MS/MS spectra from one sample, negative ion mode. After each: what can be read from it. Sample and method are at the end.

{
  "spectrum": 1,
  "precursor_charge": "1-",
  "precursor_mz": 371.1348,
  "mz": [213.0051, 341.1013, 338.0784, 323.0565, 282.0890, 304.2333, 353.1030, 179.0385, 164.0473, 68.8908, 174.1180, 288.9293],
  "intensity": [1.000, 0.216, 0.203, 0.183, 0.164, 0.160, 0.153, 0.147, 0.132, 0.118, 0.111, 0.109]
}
Best ion formula, uncertain: C17H23O9-. This scan alone may not settle the call. Some main peaks are unassigned, so the spectrum may be mixed. RT 350 s. Collision energy 30.

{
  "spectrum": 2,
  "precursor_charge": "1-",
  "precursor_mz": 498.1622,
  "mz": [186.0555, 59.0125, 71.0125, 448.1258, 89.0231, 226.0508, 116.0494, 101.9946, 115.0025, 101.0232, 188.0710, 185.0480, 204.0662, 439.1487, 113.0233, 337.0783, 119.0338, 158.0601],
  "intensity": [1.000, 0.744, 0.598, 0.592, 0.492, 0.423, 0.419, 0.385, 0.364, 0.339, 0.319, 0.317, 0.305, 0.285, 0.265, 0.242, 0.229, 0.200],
  "label": ["C11H8NO2-", "C2H3O2-", "C3H3O2-", "", "C3H5O3-", "", "C8H6N-", "", "C4H3O4-", "C4H5O3-", "C11H10NO2-", "", "C11H10NO3-", "", "C5H5O3-", "C15H15NO8-•", "C4H7O4-", "C10H8NO-"]
}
C22H28NO12-; most likely C22H29NO12 as [M-H]-. No structure assigned. RT 350 s. Collision energy 30.
Ranked candidates for C22H29NO12 [M-H]-: COn1cc(CC2(O)C(=O)OC(C(CO)OC3OC(CO)C(O)C(O)C3O)C2O)c2ccccc21 0.14 | O=C1OC(C(OC2OC(CO)C(O)C(O)C2O)C(O)CO)C(O)C1(O)Cc1c[nH]c2ccccc12 (in silico) 0.04 | none of these 0.82

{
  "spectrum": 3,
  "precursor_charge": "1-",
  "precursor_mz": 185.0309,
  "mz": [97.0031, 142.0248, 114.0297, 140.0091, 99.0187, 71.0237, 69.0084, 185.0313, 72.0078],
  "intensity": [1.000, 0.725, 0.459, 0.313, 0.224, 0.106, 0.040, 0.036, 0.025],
  "label": ["C3HN2O2- (loss of C2H4N2O2)", "C4H4N3O3- (loss of HNCO)", "C3H4N3O2- (loss of C2HNO2)", "C4H2N3O3- (loss of CH3NO)", "C3H3N2O2- (loss of C2H2N2O2)", "C2H3N2O-", "C2HN2O-", "C5H5N4O4- precursor", ""]
}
Best ion formula, uncertain: C5H5N4O4-. RT 350 s. Collision energy 30.

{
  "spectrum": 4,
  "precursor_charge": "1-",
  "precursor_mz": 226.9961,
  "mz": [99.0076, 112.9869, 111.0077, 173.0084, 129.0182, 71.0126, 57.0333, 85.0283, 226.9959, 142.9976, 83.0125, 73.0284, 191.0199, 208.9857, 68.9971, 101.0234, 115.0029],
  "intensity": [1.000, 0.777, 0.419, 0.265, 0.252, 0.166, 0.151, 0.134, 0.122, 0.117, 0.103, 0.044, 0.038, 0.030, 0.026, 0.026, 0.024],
  "label": ["C4H3O3-", "C4HO4-", "C5H3O3-", "C6H5O6- (loss of H3ClO)", "C5H5O4- (loss of CH3ClO3)", "C3H3O2-", "C3H5O-", "C4H5O2-", "C6H8ClO7- precursor", "C5H3O5- (loss of CH5ClO2)", "C4H3O2-", "C3H5O2-", "", "", "", "", ""]
}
C6H8ClO7-; most likely C6H9ClO7 as [M-H]-. No structure assigned. RT 351 s. Collision energy 30.
Ranked candidates: O=C1OC(C(O)CO)C2(O)OC12O as [M+Cl]- 0.08 | 5-[(1S)-1,2-dihydroxyethyl]-4-hydroperoxyoxolane-2,3-dione, O=C1OC(C(O)CO)C(OO)C1=O as [M+Cl]- 0.07 | 5-[(1S)-1,2-dihydroxyethyl]-3,3-dihydroxyoxolane-2,4-dione, O=C1OC(C(O)CO)C(=O)C1(O)O as [M+Cl]- 0.06 | O=C(O)C(O)C(O)C(Cl)C(O)C(=O)O as [M-H]- (in silico) 0.04 | none of these 0.75

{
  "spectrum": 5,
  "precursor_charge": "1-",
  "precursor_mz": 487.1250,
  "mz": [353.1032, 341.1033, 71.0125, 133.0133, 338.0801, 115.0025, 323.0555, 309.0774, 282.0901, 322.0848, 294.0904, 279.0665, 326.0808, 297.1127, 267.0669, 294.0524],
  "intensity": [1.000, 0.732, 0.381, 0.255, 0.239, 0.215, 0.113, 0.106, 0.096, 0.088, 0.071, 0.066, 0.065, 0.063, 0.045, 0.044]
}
The ion is C24H23O11-. RT 351 s. Collision energy 30.

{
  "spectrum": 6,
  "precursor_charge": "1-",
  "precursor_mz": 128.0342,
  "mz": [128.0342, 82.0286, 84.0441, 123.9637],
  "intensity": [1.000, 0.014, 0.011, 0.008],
  "label": ["C5H6NO3- precursor", "C4H4NO- (loss of CH2O2)", "C4H6NO- (loss of CO2)", ""]
}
Best ion formula, uncertain: C5H6NO3-. This scan alone may not settle the call. RT 351 s. Collision energy 30.

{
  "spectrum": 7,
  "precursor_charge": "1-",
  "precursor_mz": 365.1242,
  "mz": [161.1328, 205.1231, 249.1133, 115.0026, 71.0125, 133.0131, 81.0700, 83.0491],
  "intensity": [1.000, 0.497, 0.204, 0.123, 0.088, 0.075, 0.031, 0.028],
  "label": ["C12H17-", "", "", "C4H3O4-", "C3H3O2-", "C4H5O5-", "", ""]
}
C18H21O8-; most likely C18H22O8 as [M-H]-. No structure assigned. RT 352 s. Collision energy 30.

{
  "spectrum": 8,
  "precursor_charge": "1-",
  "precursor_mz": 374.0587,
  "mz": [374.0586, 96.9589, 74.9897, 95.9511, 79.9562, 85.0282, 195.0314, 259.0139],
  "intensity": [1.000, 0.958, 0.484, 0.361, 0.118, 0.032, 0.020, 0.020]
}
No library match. Formula candidates: C11H20NO9S2- 0.70. Assuming C11H20NO9S2-: fragment formulas: 96.9589 HO4S-, 74.9897 C2H3OS-. RT 354 s. Collision energy 30.

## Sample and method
Sample origin: Arabidopsis thaliana
Instrument: Thermo Q Exactive HF hybrid Orbitrap
Method: HILIC amide, negative mode
Material: plant tissue
Data set: Arabidopsis Nit1 knockout metabolomics
